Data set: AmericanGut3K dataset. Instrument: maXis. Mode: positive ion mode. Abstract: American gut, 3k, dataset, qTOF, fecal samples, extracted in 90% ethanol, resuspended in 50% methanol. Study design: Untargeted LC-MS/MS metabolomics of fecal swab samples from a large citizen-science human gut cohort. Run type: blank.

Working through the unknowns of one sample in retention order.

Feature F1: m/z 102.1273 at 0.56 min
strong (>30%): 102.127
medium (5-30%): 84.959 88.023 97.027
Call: Tentative composition C6H16N+.

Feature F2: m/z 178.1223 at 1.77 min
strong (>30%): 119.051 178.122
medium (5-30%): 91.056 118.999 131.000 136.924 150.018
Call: Tentative composition C11H16NO+.

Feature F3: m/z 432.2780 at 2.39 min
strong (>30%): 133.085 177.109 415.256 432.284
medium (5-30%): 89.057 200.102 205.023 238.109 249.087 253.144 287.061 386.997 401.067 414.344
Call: Tentative composition C18H42NO10+. This spectrum alone may not be enough to confirm it.

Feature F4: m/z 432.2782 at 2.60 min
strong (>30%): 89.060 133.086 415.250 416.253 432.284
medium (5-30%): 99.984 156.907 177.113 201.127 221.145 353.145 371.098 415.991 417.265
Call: Neutral losses: NH3 to 415.250. Small ions: 133.086 C6H13O3+, 89.060 C4H9O2+.

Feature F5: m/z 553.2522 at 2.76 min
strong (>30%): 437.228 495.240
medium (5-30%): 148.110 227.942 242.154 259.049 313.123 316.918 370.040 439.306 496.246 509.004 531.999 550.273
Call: Unknown.

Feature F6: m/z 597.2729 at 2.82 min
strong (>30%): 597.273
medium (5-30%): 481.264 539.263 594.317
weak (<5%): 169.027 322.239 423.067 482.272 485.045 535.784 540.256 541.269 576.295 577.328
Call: Ion formula C26H45O15+; adduct and structure open. This scan alone may not settle the call.

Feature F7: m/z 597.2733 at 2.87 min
strong (>30%): 597.274 [precursor]
medium (5-30%): 539.268 [C24H43O13+ (loss of C2H2O2)]
weak (<5%): 103.040 281.179 309.143 434.300 481.257 482.271 491.284 [C24H43O10+] 540.176 540.270 540.490 594.801 595.345
Call: Likely formula C26H44O15 ([M+H]+, ion C26H45O15+). This scan alone may not settle the call. Confidence 0.80.

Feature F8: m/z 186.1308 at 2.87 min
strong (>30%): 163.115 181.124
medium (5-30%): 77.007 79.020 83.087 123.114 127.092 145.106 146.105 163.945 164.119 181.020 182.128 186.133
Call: Not annotated.

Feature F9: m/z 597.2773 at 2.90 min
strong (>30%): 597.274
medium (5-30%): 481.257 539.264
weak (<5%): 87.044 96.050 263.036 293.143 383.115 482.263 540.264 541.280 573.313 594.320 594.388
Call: Small ions: 87.044 C4H7O2+.

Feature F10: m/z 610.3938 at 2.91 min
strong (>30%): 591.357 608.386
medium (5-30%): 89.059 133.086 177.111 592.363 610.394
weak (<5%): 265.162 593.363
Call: Small ions: 133.086 C6H13O3+, 89.059 C4H9O2+.

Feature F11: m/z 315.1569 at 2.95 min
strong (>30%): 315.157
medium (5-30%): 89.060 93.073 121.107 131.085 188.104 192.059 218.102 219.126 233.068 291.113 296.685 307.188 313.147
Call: Tentative composition C19H23O4+. This scan alone may not settle the call.

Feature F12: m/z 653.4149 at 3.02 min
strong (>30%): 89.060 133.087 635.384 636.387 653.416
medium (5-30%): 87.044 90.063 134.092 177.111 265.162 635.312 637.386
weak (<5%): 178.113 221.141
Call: Small ions: 89.060 C4H9O2+, 87.044 C4H7O2+.

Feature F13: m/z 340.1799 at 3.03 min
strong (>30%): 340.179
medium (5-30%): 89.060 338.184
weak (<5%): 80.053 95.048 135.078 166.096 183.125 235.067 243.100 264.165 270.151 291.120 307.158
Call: Small ions: 166.096 C8H12N3O+, 89.060 C4H9O2+.

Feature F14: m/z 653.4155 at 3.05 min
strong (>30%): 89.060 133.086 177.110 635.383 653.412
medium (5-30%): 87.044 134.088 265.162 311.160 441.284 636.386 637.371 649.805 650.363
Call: Small ions: 89.060 C4H9O2+, 87.044 C4H7O2+.

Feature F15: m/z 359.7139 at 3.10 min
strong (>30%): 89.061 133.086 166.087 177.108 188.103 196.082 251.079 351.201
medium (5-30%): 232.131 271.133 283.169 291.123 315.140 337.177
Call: Not annotated.

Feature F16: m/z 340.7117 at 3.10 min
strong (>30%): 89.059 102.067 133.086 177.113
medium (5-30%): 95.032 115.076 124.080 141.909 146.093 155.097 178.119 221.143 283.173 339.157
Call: Small ions: 133.086 C6H13O3+, 115.076 C6H11O2+, 89.059 C4H9O2+.

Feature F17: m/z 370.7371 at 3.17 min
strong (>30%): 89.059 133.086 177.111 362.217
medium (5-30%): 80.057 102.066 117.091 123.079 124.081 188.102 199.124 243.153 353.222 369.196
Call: Small ions: 133.086 C6H13O3+, 89.059 C4H9O2+.

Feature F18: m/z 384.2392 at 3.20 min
strong (>30%): 89.059 [C4H9O2+] 102.068 133.086 [C6H13O3+] 177.112 [C8H17O4+] 221.143
medium (5-30%): 124.081 146.094 153.090 [C9H13O2+] 155.100 164.105 199.128 222.137 349.192 367.194
Call: Tentative composition C20H34NO6+. This scan alone may not settle the call. Confidence 0.82.

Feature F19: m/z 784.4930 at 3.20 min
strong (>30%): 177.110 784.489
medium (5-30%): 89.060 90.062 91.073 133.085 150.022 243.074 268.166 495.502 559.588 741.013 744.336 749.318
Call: Tentative composition C34H74NO18+.

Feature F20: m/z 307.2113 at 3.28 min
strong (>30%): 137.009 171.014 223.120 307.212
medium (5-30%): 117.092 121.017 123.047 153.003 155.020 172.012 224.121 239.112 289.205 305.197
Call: Small ions: 117.092 C6H13O2+.

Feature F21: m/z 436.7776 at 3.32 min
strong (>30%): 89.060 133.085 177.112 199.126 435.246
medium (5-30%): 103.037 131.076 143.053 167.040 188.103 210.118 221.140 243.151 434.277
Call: Small ions: 89.060 C4H9O2+.

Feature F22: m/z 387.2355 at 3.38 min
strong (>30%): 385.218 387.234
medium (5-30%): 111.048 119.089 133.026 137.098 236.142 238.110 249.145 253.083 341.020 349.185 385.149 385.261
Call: No annotation.

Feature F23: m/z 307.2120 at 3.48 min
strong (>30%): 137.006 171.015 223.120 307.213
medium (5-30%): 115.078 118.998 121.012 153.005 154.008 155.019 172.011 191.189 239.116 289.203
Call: No annotation.

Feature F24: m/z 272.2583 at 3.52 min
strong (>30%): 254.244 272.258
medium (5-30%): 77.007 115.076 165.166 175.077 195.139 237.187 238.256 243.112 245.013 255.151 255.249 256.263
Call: Ion formula C16H34NO2+; adduct and structure open.

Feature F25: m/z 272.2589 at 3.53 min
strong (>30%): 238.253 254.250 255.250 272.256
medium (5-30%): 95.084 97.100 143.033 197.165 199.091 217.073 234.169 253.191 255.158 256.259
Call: No confident match or formula.

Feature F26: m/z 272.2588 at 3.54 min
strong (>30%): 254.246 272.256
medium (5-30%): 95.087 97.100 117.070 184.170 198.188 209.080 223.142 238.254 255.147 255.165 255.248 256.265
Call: Ion formula C16H34NO2+; adduct and structure open.

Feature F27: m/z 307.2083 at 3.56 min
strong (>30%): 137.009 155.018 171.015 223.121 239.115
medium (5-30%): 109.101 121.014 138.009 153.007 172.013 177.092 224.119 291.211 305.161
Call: Small ions: 109.101 C8H13+.

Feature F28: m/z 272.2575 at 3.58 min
strong (>30%): 254.248 [C16H32NO+ (loss of H2O)] 255.250 272.259 [precursor]
medium (5-30%): 95.086 [C7H11+] 99.045 99.083 141.091 [C8H13O2+] 169.115 170.163 189.165 195.139 238.254 255.161 256.263
Call: Likely formula C16H33NO2 ([M+H]+, ion C16H34NO2+). Confidence 0.78.

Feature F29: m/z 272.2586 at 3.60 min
strong (>30%): 254.248 [C16H32NO+ (loss of H2O)] 272.259 [precursor]
medium (5-30%): 81.070 [C6H9+] 95.085 [C7H11+] 121.101 [C9H13+] 139.114 195.137 209.157 231.142 238.255 239.168 255.252 256.258
weak (<5%): 270.245
Call: Likely formula C16H33NO2 ([M+H]+, ion C16H34NO2+). Confidence 0.85.
